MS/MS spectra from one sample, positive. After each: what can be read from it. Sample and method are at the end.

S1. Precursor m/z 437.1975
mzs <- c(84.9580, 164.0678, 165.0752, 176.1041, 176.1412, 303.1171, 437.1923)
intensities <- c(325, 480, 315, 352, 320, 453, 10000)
label <- c(NA, NA, "C6H13O5+", NA, NA, NA, "precursor")
Annotation?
Tentative composition C24H30NaO6+. This scan alone may not settle the call. Estimated probability 0.71. It comes off at 5.8 min.
Ranked candidates for C24H30O6 [M+Na]+: Dimethyldibenzylidene sorbitol, Cc1ccc(C2OC3COC(c4ccc(C)c(C)c4)OC3C(C(O)CO)O2)cc1C 0.10; CCc1ccc(C2OC3COC(c4ccc(CC)cc4)OC3C(C(O)CO)O2)cc1 0.05; something else 0.85

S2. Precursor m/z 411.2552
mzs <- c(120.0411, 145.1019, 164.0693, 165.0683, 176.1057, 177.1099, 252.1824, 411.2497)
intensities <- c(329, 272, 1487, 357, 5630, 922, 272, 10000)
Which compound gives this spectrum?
The ion is C24H36NaO4+. This scan alone may not settle the call. It comes off at 5.7 min.

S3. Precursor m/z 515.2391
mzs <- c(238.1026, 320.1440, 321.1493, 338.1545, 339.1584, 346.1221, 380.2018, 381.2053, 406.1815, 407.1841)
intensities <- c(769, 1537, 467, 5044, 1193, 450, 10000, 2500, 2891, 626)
label <- c("C16H13FN+", NA, NA, NA, NA, "C22H17FNO2+", NA, NA, NA, NA)
Annotation?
C31H32FN2O4+; most likely C31H31FN2O4 as [M+H]+. No structure assigned. Estimated probability 0.85. It comes off at 5.7 min.
Ranked candidates for C31H31FN2O4 [M+H]+: CC(C)c1c(C(=O)Nc2ccc(O)cc2)c(-c2ccccc2)c(-c2ccc(F)cc2)n1CCCCC(=O)O (in silico) 0.16; something else 0.84

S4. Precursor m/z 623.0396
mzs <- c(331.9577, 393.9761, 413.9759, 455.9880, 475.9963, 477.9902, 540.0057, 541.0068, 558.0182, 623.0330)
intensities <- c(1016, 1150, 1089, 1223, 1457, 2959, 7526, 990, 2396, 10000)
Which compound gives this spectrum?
Likely inorganic or metal-containing ion. This scan alone may not settle the call. Estimated probability 0.78. It comes off at 6.5 min.

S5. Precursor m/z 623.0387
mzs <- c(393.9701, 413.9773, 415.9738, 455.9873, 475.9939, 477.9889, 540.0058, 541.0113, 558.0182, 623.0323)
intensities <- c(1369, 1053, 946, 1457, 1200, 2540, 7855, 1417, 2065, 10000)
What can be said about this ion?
Likely inorganic or metal-containing ion. This scan alone may not settle the call. Estimated probability 0.78. It comes off at 5.5 min.

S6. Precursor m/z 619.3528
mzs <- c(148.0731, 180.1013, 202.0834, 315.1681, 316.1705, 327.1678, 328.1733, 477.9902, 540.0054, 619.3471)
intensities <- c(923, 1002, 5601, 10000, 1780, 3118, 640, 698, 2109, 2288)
label <- c("C7H11NNaO+", "C10H14NO2+", "C10H13NNaO2+", NA, NA, NA, NA, NA, NA, "precursor")
What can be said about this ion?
Likely Stercobilinogen, CCC1C(=O)NC(Cc2[nH]c(Cc3[nH]c(CC4NC(=O)C(C)C4CC)c(C)c3CCC(=O)O)c(CCC(=O)O)c2C)C1C (C33H48N4O6, [M+Na]+). Estimated probability 0.71. It comes off at 5.4 min.
Ranked candidates for C33H48N4O6 [M+Na]+: Stercobilinogen, CCC1C(=O)NC(Cc2[nH]c(Cc3[nH]c(CC4NC(=O)C(C)C4CC)c(C)c3CCC(=O)O)c(CCC(=O)O)c2C)C1C 0.71; something else 0.29

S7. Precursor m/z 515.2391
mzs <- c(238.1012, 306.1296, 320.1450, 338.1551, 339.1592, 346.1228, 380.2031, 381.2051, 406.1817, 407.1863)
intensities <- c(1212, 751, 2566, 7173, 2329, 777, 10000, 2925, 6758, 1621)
label <- c("C16H13FN+", "C20H17FNO+", "C21H19FNO+", NA, NA, "C22H17FNO2+", "C24H27FNO2+", NA, "C25H25FNO3+", NA)
Which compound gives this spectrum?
C31H32FN2O4+; most likely C31H31FN2O4 as [M+H]+. No structure assigned. Estimated probability 0.84. It comes off at 6.4 min.
Ranked candidates for C31H31FN2O4 [M+H]+: CC(C)c1c(C(=O)Nc2ccc(O)cc2)c(-c2ccccc2)c(-c2ccc(F)cc2)n1CCCCC(=O)O (in silico) 0.16; something else 0.84

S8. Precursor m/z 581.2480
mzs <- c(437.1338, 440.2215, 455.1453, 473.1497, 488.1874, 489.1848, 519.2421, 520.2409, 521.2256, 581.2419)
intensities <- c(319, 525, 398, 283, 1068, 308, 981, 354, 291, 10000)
label <- c("C26H22NaO5+", NA, NA, NA, "C29H27FNO5+ (C4H8NNa lost)", NA, "C32H33FN2NaO2+ (CH2O3 lost)", "C32H35NNaO4+ (CFNO lost)", "C32H34NaO5+ (CHFN2 lost)", "precursor")
What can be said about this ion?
C33H35FN2NaO5+; most likely C33H35FN2O5 as [M+Na]+. No structure assigned. Estimated probability 0.88. It comes off at 5.9 min.

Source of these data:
Organism or sample type: Homo sapiens
Instrument: maXis
Preparation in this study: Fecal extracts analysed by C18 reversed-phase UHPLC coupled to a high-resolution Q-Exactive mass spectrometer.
Clinical group: ulcerative colitis
Material: feces
Dataset: IBD Severity Part 2 Human Samples
